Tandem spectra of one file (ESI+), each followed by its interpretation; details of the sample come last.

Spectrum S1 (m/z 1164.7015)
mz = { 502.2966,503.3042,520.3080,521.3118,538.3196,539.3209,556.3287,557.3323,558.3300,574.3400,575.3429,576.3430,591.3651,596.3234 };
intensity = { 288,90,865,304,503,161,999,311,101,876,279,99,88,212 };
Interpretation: Tentative composition C58H106N3O16S2+. This ion alone may not settle the call. Some main peaks are unassigned, so the spectrum may be mixed. Eluted at 4.2 min.

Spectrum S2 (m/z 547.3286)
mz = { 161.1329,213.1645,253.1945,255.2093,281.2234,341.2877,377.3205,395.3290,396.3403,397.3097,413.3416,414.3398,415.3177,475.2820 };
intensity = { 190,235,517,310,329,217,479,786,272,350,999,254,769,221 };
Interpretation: Composition C28H51O8S+; not identified further. A better scan would help confirm this. Estimated probability 0.94. Eluted at 5.1 min.
Peaks: 415.3177 C27H43O3+ loss of CH8O5S | 413.3416 C25H49O2S+ loss of C3H2O6 | 397.3097 C27H41O2+ loss of CH10O6S | 377.3205 C25H45S+ loss of C3H6O8 | 341.2877 C21H41OS+ | 255.2093 C19H27+ | 253.1945 C19H25+ | 213.1645 C16H21+ | 161.1329 C12H17+

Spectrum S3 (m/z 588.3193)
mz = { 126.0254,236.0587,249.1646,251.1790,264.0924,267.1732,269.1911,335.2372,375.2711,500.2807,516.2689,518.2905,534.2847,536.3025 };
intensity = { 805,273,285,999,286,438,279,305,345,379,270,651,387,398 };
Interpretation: Tentative composition C29H50NO9S+. Class: Steroids and steroid derivatives. A better scan would help confirm this. Estimated probability 0.87. Eluted at 3.8 min.
Peaks: 534.2847 C29H44NO6S+ loss of 3 H2O | 516.2689 C25H42NO8S+ loss of C4H8O | 267.1732 C19H23O+ | 264.0924 C10H18NO5S+ | 251.1790 C19H23+ | 249.1646 C19H21+

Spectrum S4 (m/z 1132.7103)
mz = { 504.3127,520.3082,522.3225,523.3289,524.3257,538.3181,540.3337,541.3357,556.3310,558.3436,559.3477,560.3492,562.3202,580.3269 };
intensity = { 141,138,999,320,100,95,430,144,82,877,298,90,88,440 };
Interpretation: Composition C58H106N3O14S2+; not identified further. This ion alone may not settle the call. Some main peaks are unassigned, so the spectrum may be mixed. Eluted at 4.8 min.

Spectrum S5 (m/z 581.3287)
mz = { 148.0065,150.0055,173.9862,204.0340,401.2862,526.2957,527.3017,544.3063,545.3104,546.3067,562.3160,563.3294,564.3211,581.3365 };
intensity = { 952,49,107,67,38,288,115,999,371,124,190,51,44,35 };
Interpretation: Tentative composition C29H51NNaO7S+. The selected precursor is its M+1 isotope peak. Estimated probability 0.81. Eluted at 4.9 min.

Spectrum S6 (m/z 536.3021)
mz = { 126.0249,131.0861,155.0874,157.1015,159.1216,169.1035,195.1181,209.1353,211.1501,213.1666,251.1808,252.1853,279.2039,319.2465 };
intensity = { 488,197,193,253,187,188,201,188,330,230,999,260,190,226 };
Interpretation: Tentative composition C29H46NO6S+. Estimated probability 0.60. Eluted at 3.8 min.
Peaks: 195.1181 C15H15+ | 159.1216 C9H19S+ | 157.1015 C12H13+ | 155.0874 C12H11+ | 131.0861 C10H11+

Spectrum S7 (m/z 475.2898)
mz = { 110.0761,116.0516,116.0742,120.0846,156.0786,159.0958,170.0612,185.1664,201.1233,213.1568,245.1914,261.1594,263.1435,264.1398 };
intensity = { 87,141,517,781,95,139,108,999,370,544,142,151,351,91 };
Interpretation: Composition C25H39N4O5+; not identified further. A better scan would help confirm this. Some main peaks are unassigned, so the spectrum may be mixed. Eluted at 3.6 min.

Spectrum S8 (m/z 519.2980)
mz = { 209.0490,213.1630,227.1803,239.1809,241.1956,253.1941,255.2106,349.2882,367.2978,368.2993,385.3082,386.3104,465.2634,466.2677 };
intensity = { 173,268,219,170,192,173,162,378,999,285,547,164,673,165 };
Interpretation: Likely formula C26H46O8S ([M+H]+, ion C26H47O8S+). Class: Steroids and steroid derivatives. Estimated probability 0.98. Eluted at 4.5 min.
Structure candidates for C26H46O8S [M+H]+, most likely first: CC(CCC(CCO)OS(=O)(=O)O)C1CCC2C3C(O)CC4CC(O)CCC4(C)C3CC(O)C12C 0.10 | CC(CCC(O)CCOS(=O)(=O)O)C1CCC2C3C(O)CC4CC(O)CCC4(C)C3CC(O)C12C (in silico) 0.08 | CC(CCC(O)C(C)OS(=O)(=O)O)C1CCC2C3C(O)CC4CC(O)CCC4(C)C3CC(O)C12C (in silico) 0.04 | not listed 0.78
Peaks: 465.2634 C26H41O5S+ loss of 3 H2O | 255.2106 C19H27+ | 253.1941 C19H25+ | 241.1956 C18H25+ | 227.1803 C17H23+ | 213.1630 C16H21+ | 209.0490 C7H13O5S+

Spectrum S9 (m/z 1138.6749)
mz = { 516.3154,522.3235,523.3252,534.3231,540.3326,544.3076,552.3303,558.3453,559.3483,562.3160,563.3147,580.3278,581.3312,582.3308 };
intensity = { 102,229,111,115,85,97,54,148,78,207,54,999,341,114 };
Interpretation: Tentative composition C58H102N2NaO14S2+. The selected precursor is its M+1 isotope peak. Eluted at 4.9 min.

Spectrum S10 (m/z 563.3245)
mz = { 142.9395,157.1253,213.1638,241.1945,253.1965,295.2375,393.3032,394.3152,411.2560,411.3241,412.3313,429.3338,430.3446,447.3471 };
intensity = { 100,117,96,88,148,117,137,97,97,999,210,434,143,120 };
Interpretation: Likely formula C28H50O9S ([M+H]+, ion C28H51O9S+). Some main peaks are unassigned, so the spectrum may be mixed. Eluted at 4.6 min.

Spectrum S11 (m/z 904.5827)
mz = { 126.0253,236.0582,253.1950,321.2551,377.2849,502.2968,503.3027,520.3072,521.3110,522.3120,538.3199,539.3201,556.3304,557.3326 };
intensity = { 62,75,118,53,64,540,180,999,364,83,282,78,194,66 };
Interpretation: Tentative composition C52H83NNaO10+. This ion alone may not settle the call. Estimated probability 0.53. Eluted at 4.4 min.
Peaks: 236.0582 C11H10NO5+

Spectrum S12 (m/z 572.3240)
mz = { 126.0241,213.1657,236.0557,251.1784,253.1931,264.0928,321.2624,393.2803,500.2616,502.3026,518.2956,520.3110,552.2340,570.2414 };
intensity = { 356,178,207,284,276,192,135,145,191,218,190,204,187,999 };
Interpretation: Composition C29H50NO8S+; not identified further. Class: Steroids and steroid derivatives. Estimated probability 0.97. Eluted at 4.0 min.
Peaks: 518.2956 C29H44NO5S+ loss of 3 H2O | 264.0928 C10H18NO5S+ | 253.1931 C19H25+ | 251.1784 C19H23+ | 126.0241 C2H8NO3S+

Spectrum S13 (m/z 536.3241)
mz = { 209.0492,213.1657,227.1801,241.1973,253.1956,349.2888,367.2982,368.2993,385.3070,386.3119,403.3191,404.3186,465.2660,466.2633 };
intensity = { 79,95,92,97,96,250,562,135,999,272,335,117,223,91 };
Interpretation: Composition C26H50NO8S+; not identified further. Eluted at 4.6 min.

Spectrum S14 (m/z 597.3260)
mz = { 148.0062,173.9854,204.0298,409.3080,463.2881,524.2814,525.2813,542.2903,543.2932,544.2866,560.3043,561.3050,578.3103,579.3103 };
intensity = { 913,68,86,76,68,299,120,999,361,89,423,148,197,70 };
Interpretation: Composition C29H51NNaO8S+; not identified further. The selected precursor is its M+1 isotope peak. Estimated probability 0.94. Eluted at 4.3 min.

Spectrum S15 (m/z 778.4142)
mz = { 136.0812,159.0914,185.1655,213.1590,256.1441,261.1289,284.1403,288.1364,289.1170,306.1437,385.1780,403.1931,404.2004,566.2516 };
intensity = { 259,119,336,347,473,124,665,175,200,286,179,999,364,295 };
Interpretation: Tentatively CCC(C)C(N)C(=O)NC(C(=O)NC(Cc1ccc(O)cc1)C(=O)N1CCCC1C(=O)NC(Cc1c[nH]c2ccccc12)C(=O)NC(C(=O)O)C(C)O)C(C)C or a related isomer (C40H55N7O9, [M+H]+). Class: Polypeptides. Estimated probability 0.52. Eluted at 3.7 min.
Structure candidates for C40H55N7O9 [M+H]+, most likely first: CCC(C)C(N)C(=O)NC(C(=O)NC(Cc1ccc(O)cc1)C(=O)N1CCCC1C(=O)NC(Cc1c[nH]c2ccccc12)C(=O)NC(C(=O)O)C(C)O)C(C)C 0.23 | not listed 0.77
Peaks: 566.2516 C30H36N3O8+ | 284.1403 C16H18N3O2+ | 185.1655 C10H21N2O+ | 159.0914 C10H11N2+

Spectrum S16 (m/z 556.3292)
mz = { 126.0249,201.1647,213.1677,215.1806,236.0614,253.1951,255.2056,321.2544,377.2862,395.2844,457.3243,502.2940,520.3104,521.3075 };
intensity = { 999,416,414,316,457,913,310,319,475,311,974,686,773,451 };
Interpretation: Likely formula C29H49NO7S ([M+H]+, ion C29H50NO7S+). Class: Steroids and steroid derivatives. A better scan would help confirm this. Estimated probability 0.76. Eluted at 4.6 min.
Structure candidates, most likely first: CC(CCCC(C)C1CCC2C3C(O)CC4CC(=O)CCC4(C)C3CC(O)C12C)C(=O)NCCS(=O)(=O)O as [M+H]+ (in silico) 0.15 | CC(CCCC(C)C1CC(O)C2C3CC(O)C4(O)CC(O)CCC4(C)C3CCC12C)C(=O)NCCS(=O)(=O)O as [M+H-H2O]+ 0.03 | not listed 0.82
Peaks: 520.3104 C29H46NO5S+ loss of 2 H2O | 253.1951 C19H25+ | 236.0614 C8H14NO5S+ | 215.1806 C16H23+ | 213.1677 C13H25S+ | 201.1647 C15H21+

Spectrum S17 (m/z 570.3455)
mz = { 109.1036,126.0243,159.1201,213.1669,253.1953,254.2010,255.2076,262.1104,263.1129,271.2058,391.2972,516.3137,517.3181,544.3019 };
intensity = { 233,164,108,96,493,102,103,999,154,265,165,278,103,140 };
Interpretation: Likely formula C30H51NO7S ([M+H]+, ion C30H52NO7S+). Class: Steroids and steroid derivatives. Estimated probability 0.75. Eluted at 4.8 min.
Peaks: 516.3137 C30H46NO4S+ loss of 3 H2O | 391.2972 C28H39O+ loss of C2H13NO6S | 271.2058 C19H27O+ | 253.1953 C19H25+ | 159.1201 C9H19S+

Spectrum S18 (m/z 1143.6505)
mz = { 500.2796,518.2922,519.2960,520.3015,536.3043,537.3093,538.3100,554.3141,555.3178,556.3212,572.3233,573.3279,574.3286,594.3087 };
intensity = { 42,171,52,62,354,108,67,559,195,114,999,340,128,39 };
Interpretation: Tentative composition C58H99N2O16S2+. This ion alone may not settle the call. Some main peaks are unassigned, so the spectrum may be mixed. Eluted at 4.0 min.

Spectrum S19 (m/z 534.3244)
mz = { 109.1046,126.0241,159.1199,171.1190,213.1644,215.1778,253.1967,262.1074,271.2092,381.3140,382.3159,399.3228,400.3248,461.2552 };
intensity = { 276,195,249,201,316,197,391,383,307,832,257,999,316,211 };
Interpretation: Tentative composition C30H48NO5S+. Estimated probability 0.52. Eluted at 4.9 min.
Peaks: 399.3228 C27H43O2+ loss of C3H5NO3S | 381.3140 C27H41O+ loss of C3H7NO4S | 262.1074 C14H16NO4+ | 215.1778 C16H23+ | 213.1644 C16H21+ | 159.1199 C9H19S+ | 126.0241 C2H8NO3S+

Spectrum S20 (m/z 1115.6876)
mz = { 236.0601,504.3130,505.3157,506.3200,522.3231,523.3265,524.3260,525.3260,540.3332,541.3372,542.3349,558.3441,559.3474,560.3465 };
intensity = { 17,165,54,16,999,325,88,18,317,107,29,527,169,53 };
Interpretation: Composition C58H103N2O14S2+; not identified further. Some main peaks are unassigned, so the spectrum may be mixed. Eluted at 4.8 min.

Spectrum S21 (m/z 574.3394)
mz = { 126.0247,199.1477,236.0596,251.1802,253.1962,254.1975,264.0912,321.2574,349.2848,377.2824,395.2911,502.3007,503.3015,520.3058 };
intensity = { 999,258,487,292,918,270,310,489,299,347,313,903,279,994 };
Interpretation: Composition C29H52NO8S+; not identified further. Class: Steroids and steroid derivatives. Estimated probability 1.00. Eluted at 4.0 min.
Peaks: 520.3058 C29H46NO5S+ loss of 3 H2O | 502.3007 C29H44NO4S+ loss of H8O4 | 377.2824 C27H37O+ loss of C2H15NO7S | 264.0912 C10H18NO5S+ | 251.1802 C19H23+ | 236.0596 C8H14NO5S+ | 199.1477 C15H19+

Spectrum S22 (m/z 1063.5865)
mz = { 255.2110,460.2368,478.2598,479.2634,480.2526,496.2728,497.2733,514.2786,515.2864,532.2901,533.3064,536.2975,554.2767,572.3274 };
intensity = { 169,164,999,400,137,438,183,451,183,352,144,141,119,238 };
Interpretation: Tentative composition C52H91N2O16S2+. A better scan would help confirm this. Estimated probability 0.89. Eluted at 4.0 min.
Peaks: 255.2110 C19H27+

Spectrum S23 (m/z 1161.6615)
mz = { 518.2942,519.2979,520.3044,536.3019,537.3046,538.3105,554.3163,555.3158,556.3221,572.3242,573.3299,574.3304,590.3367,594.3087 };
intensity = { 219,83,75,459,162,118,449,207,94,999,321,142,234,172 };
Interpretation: Tentative composition C52H104N2NaO20P2+. This ion alone may not settle the call. Some main peaks are unassigned, so the spectrum may be mixed. Eluted at 4.0 min.

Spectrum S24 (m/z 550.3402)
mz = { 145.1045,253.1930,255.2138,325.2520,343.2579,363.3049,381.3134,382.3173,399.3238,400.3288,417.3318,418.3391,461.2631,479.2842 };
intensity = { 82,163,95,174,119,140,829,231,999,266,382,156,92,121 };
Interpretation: Composition C27H52NO8S+; not identified further. Eluted at 4.7 min.

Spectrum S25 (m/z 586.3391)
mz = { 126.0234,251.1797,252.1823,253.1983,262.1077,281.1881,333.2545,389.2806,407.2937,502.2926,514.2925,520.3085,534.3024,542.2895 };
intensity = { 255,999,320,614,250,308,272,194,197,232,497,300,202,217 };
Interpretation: Tentative composition C30H52NO8S+. Estimated probability 0.52. Eluted at 4.5 min.
Peaks: 520.3085 C29H46NO5S+ loss of CH6O3 | 407.2937 C28H39O2+ loss of C2H13NO6S | 389.2806 C28H37O+ loss of C2H15NO7S | 281.1881 C20H25O+ | 262.1077 C14H16NO4+ | 251.1797 C19H23+ | 126.0234 C2H8NO3S+

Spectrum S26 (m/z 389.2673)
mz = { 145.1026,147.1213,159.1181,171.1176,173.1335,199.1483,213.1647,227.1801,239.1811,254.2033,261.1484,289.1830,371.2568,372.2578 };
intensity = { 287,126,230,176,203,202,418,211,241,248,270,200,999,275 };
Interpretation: [M+H-2H2O]+ of C24H40O6; best candidate, uncertain: alpha-Phocaecholic acid, CC(CC(O)C(=O)O)C1CCC2C3C(O)CC4CC(O)CCC4(C)C3CC(O)C12C. Class: Steroids and steroid derivatives. Estimated probability 0.67. Eluted at 4.3 min.
Structure candidates for C24H40O6 [M+H-2H2O]+, most likely first: alpha-Phocaecholic acid, CC(CC(O)C(=O)O)C1CCC2C3C(O)CC4CC(O)CCC4(C)C3CC(O)C12C 0.67 | CC(CC(O)C(=O)O)C1CC(O)C2C3C(O)CC4CC(O)CCC4(C)C3CCC12C 0.03 | not listed 0.30
Peaks: 371.2568 C24H35O3+ loss of H2O | 289.1830 C18H25O3+ loss of C6H12O | 261.1484 C16H21O3+ loss of C8H16O | 239.1811 C18H23+ loss of C6H14O4 | 227.1801 C17H23+ loss of C7H14O4 | 213.1647 C16H21+ loss of C8H16O4 | 199.1483 C15H19+ loss of C9H18O4 | 173.1335 C13H17+ | 171.1176 C13H15+ | 159.1181 C12H15+ | 145.1026 C11H13+

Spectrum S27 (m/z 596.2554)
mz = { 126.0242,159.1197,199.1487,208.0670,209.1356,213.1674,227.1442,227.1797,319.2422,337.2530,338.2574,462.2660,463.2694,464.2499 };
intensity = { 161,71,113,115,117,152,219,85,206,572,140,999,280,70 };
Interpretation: Tentatively 3-Sulfocholyltaurine, CC(CCC(=O)NCCS(=O)(=O)O)C1CCC2C3C(O)CC4CC(OS(=O)(=O)O)CCC4(C)C3CC(O)C12C or a related isomer (C26H45NO10S2, [M+H]+). Class: Steroids and steroid derivatives. Estimated probability 0.52. Eluted at 3.9 min.
Structure candidates for C26H45NO10S2 [M+H]+, most likely first: 3-Sulfocholyltaurine, CC(CCC(=O)NCCS(=O)(=O)O)C1CCC2C3C(O)CC4CC(OS(=O)(=O)O)CCC4(C)C3CC(O)C12C 0.40 | CC(CCC(=O)NCCS(=O)(=O)O)C1CCC2C3C(OS(=O)(=O)O)CC4CC(O)CCC4(C)C3CC(O)C12C 0.13 | CC(CCC(=O)NCCS(=O)(=O)O)C1CCC2C3C(OS(=O)(=O)O)C(O)C4CC(O)CCC4(C)C3CCC12C 0.06 | not listed 0.41
Peaks: 319.2422 C24H31+ | 227.1797 C17H23+ | 227.1442 C16H19O+ | 213.1674 C13H25S+ | 199.1487 C15H19+ | 159.1197 C9H19S+ | 126.0242 C2H8NO3S+

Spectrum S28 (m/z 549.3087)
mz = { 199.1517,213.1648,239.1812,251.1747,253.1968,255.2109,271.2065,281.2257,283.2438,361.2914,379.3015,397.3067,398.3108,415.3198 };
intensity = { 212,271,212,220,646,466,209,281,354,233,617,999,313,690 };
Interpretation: Tentative composition C27H49O9S+. Class: Steroids and steroid derivatives. Estimated probability 0.52. Eluted at 4.1 min.
Peaks: 379.3015 C24H43OS+ loss of C3H6O8 | 361.2914 C24H41S+ loss of C3H8O9 | 281.2257 C21H29+ | 271.2065 C19H27O+ | 255.2109 C19H27+ | 213.1648 C16H21+ | 199.1517 C12H23S+

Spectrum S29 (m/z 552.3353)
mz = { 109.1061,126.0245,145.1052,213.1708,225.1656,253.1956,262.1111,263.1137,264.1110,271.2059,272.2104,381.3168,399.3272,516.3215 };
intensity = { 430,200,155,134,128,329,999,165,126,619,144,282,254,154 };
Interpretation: Tentative composition C30H50NO6S+. Estimated probability 0.52. Eluted at 4.9 min.
Peaks: 516.3215 C30H46NO4S+ loss of 2 H2O | 271.2059 C19H27O+ | 253.1956 C19H25+ | 145.1052 C8H17S+

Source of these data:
Source given for the study: animalia
MS platform: maXis
Preparation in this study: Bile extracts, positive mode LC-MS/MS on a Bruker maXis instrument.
Material: bile
Method: positive mode LC-MS/MS, maXis
Project: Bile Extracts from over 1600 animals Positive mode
Tags: Bile Acids, Animals, Bile Salts
